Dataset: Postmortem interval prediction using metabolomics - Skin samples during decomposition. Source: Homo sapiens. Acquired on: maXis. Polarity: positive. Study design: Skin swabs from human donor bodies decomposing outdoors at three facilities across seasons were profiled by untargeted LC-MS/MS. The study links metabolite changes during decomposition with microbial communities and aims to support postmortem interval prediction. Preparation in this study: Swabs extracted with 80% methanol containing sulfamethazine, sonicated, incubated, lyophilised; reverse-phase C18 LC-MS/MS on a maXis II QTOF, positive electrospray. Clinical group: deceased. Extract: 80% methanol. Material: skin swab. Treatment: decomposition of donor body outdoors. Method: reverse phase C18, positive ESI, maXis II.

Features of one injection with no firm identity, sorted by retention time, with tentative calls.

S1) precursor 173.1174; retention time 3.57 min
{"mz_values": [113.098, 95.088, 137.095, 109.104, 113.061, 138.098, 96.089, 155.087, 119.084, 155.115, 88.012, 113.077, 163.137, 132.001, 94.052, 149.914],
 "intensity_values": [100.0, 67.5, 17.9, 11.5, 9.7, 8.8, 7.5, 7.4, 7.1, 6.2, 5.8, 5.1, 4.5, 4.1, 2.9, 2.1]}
Composition C9H17O3+; not identified further. A better scan would help confirm this. Much of the strong signal is not assigned to this ion.

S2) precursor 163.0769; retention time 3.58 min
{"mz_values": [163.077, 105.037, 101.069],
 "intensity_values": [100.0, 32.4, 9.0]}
Composition C10H11O2+; not identified further. A better scan would help confirm this.

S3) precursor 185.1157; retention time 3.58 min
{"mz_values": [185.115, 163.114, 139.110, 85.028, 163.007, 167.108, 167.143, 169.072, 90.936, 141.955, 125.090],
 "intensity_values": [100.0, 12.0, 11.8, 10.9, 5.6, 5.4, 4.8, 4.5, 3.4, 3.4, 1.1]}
Best ion formula, uncertain: C10H17O3+. A better scan would help confirm this.

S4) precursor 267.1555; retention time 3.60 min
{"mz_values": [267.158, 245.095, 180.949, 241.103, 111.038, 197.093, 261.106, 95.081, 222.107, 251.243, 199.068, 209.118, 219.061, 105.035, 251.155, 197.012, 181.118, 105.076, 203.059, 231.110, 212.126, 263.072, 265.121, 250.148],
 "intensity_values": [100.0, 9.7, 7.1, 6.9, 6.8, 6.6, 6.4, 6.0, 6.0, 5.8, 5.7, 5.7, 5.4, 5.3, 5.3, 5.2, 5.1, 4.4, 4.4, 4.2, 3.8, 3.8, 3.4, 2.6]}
Best ion formula, uncertain: C15H23O4+. A better scan would help confirm this.

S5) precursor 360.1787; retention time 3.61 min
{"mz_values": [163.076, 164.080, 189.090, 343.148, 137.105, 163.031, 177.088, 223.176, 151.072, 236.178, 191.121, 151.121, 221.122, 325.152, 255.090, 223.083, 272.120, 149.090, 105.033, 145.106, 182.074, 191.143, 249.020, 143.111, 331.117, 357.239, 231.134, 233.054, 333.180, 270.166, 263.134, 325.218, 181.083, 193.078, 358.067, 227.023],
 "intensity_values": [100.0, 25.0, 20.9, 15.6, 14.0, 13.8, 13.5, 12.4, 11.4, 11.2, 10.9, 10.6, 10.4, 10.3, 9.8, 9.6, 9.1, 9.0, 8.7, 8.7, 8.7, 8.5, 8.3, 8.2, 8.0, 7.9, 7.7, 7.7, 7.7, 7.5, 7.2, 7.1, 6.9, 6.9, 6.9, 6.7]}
Composition C20H26NO5+; not identified further. A better scan would help confirm this.

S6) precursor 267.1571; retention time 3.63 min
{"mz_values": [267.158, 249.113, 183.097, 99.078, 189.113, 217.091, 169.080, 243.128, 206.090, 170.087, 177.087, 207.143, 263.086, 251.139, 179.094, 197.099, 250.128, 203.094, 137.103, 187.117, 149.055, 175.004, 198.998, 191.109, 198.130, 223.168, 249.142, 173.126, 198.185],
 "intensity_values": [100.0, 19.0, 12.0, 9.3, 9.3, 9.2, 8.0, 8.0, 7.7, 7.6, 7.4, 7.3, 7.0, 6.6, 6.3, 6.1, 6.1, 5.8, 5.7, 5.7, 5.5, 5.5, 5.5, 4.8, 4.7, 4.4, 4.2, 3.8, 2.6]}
Composition C15H23O4+; not identified further. A better scan would help confirm this.

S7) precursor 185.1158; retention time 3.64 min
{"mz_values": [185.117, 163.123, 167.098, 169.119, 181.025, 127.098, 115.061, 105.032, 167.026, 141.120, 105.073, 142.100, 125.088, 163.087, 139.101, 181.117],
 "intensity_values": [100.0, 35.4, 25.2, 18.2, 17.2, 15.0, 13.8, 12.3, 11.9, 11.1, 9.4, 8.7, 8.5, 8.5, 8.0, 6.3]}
Best ion formula, uncertain: C10H17O3+. A better scan would help confirm this. Much of the strong signal is not assigned to this ion.

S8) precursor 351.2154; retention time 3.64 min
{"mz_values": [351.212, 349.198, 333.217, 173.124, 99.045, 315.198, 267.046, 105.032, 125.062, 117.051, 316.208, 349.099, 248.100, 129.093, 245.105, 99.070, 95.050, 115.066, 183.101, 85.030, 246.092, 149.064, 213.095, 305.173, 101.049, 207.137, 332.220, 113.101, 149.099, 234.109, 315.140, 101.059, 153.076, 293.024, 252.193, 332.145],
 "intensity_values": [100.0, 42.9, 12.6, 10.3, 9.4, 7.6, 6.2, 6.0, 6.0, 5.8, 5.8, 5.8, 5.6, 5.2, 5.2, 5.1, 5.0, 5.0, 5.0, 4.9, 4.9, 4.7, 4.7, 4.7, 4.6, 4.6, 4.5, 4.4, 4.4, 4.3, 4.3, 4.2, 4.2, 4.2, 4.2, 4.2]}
Losses from the precursor: 2 H2O to 315.198, C2H6O to 305.173. Low-mass fragments fit 129.093 C7H13O2+, 85.030 C4H5O2+. Formula candidates: C20H31O5+, score 0.35. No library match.

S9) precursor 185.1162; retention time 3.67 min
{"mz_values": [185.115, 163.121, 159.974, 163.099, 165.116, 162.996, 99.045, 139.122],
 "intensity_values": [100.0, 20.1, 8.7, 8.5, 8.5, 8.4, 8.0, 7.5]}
Best ion formula, uncertain: C10H17O3+. A better scan would help confirm this.

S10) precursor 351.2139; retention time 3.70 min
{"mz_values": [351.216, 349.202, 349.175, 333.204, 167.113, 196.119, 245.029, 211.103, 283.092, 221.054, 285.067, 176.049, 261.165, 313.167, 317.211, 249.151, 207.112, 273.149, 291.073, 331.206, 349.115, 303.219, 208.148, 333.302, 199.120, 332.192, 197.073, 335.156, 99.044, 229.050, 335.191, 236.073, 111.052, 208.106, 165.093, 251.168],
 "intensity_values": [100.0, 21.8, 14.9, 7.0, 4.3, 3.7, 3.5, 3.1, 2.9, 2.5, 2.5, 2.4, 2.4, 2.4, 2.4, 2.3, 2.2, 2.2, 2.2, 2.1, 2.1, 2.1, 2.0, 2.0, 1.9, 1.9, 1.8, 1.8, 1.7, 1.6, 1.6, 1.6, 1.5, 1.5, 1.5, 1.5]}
Best ion formula, uncertain: C20H31O5+. A better scan would help confirm this.

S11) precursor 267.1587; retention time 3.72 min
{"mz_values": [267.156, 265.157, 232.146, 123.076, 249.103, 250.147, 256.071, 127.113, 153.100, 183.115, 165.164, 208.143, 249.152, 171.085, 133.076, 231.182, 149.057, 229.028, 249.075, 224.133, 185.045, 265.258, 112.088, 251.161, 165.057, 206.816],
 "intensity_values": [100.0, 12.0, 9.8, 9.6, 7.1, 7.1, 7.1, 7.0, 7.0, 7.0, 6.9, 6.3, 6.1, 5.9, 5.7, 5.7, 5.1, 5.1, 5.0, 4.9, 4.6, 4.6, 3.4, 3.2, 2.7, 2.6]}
Best ion formula, uncertain: C15H23O4+. A better scan would help confirm this.

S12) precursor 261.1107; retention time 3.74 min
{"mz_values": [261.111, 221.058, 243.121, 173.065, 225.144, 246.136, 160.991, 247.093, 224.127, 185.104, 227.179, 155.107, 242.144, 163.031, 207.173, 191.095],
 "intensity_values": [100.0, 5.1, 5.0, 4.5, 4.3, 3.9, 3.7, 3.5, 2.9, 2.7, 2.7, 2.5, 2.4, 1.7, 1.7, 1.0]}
Best ion formula, uncertain: C13H18NaO4+. Another ion of the same compound would help confirm this.

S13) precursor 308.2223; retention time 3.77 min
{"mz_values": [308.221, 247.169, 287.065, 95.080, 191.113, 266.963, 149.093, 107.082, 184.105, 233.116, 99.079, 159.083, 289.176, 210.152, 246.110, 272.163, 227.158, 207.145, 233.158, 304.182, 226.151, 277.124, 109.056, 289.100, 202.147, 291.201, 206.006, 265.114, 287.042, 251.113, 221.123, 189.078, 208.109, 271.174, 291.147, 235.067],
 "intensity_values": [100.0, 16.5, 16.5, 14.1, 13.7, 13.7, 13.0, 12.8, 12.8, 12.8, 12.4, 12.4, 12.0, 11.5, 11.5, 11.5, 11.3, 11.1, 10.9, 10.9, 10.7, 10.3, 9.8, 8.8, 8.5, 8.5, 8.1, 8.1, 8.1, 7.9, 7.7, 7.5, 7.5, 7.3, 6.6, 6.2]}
Best ion formula, uncertain: C18H30NO3+. Much of the strong signal is not assigned to this ion.

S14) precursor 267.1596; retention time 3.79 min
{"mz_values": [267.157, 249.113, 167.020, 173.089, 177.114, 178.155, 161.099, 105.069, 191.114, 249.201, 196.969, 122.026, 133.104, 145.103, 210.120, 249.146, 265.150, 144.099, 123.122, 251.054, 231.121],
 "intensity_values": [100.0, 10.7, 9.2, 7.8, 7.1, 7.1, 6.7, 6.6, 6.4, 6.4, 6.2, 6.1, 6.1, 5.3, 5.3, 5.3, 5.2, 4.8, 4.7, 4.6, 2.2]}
Best ion formula, uncertain: C15H23O4+. A better scan would help confirm this.

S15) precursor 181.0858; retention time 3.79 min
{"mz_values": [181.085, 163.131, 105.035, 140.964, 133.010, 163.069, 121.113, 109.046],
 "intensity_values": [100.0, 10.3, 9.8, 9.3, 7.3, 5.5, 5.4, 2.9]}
Composition C10H13O3+; not identified further. A better scan would help confirm this.

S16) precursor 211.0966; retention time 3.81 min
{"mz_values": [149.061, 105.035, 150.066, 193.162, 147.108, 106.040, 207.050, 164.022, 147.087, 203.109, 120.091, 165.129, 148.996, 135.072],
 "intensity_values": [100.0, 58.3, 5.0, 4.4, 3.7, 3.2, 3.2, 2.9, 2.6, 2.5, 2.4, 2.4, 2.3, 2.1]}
Likely 2-(2-Hydroxyethoxy)ethyl benzoate, O=C(OCCOCCO)c1ccccc1 (C11H14O4, [M+H]+). Class: Benzene and substituted derivatives. A better scan would help confirm this.
Ranked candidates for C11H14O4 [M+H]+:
2-(2-Hydroxyethoxy)ethyl benzoate, O=C(OCCOCCO)c1ccccc1 (0.77)
not listed (0.23)
Peaks:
105.035 C7H5O+ benzoyl
149.061 C9H9O2+ (loss of C2H6O2)
